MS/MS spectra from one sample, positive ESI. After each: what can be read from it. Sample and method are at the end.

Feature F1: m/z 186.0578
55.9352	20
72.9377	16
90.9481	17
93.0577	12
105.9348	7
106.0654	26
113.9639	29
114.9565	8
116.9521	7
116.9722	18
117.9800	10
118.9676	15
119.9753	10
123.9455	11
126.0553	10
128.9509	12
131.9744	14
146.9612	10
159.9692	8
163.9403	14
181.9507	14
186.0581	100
Ion formula probably C8H12NO2S+. The call may need more than this one scan. Retention 2.8 min.

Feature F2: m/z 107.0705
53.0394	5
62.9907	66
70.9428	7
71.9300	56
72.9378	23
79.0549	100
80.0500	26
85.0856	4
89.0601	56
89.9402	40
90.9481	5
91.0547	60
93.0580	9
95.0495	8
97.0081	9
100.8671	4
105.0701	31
Composition C4H11O3+; not identified further. Some main peaks are unassigned, so the spectrum may be mixed. Retention 2.7 min.

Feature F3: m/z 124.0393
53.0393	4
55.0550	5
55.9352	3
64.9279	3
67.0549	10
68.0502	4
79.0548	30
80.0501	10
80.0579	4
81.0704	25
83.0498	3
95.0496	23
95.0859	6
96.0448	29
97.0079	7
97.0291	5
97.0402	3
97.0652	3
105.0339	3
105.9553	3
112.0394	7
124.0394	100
Ion formula probably C6H6NO2+. The call may need more than this one scan. Retention 2.8 min.

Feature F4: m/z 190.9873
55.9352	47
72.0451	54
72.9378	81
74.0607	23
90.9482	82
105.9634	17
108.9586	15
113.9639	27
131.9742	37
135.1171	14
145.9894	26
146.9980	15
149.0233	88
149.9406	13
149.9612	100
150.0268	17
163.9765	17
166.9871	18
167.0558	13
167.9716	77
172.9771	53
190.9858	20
Reads as inorganic or metal-containing ion. Confidence 0.80. Retention 2.9 min.

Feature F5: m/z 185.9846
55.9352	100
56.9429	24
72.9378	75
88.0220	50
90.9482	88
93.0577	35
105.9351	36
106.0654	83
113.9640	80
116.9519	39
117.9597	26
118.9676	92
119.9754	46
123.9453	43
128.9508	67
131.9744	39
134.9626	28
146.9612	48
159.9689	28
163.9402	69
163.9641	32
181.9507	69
Reads as inorganic or metal-containing ion. Confidence 0.80. Retention 2.8 min.

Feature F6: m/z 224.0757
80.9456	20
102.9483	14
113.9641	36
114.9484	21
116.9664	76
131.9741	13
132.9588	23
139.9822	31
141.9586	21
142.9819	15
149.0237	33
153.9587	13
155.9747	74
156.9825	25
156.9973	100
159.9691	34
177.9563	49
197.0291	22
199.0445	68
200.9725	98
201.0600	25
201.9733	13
Unknown. Retention 2.9 min.

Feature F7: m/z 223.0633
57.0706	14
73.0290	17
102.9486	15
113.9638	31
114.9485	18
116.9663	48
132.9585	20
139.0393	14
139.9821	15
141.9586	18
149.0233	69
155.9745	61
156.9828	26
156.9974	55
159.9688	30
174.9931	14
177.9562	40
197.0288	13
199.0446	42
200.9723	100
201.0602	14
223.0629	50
Unassigned. Retention 2.7 min.

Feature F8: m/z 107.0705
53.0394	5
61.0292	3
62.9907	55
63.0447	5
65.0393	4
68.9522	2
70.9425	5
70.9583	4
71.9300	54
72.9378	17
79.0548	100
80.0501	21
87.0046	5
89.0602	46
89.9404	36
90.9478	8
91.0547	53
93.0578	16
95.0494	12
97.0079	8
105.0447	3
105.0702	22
Composition C4H11O3+; not identified further. Some main peaks are unassigned, so the spectrum may be mixed. Retention 3.0 min.

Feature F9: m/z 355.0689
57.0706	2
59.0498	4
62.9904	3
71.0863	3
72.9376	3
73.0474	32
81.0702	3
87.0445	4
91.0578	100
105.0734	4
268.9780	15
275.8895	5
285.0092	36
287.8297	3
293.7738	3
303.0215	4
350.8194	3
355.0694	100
Reads as siloxane background ion. Confidence 0.95. Retention 2.8 min.

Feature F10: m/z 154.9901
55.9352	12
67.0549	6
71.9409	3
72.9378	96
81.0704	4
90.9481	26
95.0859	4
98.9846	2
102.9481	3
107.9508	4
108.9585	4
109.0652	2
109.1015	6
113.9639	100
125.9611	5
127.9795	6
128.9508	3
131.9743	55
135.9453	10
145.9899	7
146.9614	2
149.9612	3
Reads as inorganic or metal-containing ion. Confidence 0.80. Retention 2.8 min.

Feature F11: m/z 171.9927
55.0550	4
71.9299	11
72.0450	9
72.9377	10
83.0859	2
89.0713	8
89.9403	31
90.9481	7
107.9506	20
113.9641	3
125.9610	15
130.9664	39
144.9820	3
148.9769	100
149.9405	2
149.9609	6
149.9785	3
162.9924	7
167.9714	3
Reads as inorganic or metal-containing ion. Confidence 0.80. Retention 2.7 min.

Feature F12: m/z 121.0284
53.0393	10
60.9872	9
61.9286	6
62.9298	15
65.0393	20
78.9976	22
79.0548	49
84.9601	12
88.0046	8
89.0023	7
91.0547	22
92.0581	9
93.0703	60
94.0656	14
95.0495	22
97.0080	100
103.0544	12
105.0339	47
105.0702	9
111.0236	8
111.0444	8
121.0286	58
Ion formula probably C7H5O2+. Retention 3.0 min.

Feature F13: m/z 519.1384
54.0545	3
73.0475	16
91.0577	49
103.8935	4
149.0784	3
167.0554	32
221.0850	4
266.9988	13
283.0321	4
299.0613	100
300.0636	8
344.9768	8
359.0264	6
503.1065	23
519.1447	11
Reads as siloxane background ion. Confidence 0.95. Retention 2.6 min.

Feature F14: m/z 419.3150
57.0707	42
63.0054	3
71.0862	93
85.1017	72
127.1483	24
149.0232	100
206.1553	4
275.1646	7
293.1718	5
C26H43O4+; most likely C26H42O4 as [M+H]+. No structure assigned. Likely class: Benzene and substituted derivatives. Confidence 0.97. Retention 2.9 min.
Chance of each structure for C26H42O4 [M+H]+: Diisononyl phthalate, CC(C)CCCCCCOC(=O)c1ccccc1C(=O)OCCCCCCC(C)C 30%; Bis(3,5,5-trimethylhexyl) phthalate, CC(CCOC(=O)c1ccccc1C(=O)OCCC(C)CC(C)(C)C)CC(C)(C)C 5%; bis(2,4-dimethylheptyl) benzene-1,2-dicarboxylate, CCCC(C)CC(C)COC(=O)c1ccccc1C(=O)OCC(C)CC(C)CCC 3%; none of these 62%
Assigned peaks: 275.1646 C17H23O3+; 149.0232 C8H5O3+; 127.1483 C9H19+; 85.1017 C6H13+; 71.0862 C5H11+; 57.0707 C4H9+

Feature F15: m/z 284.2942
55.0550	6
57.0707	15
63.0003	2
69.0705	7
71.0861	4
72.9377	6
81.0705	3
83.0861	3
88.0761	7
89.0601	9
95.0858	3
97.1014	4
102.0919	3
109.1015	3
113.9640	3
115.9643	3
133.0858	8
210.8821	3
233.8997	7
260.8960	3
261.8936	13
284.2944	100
C18H38NO+; most likely C18H37NO as [M+H]+. No structure assigned. Retention 2.7 min.

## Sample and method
Run type: blank
Title: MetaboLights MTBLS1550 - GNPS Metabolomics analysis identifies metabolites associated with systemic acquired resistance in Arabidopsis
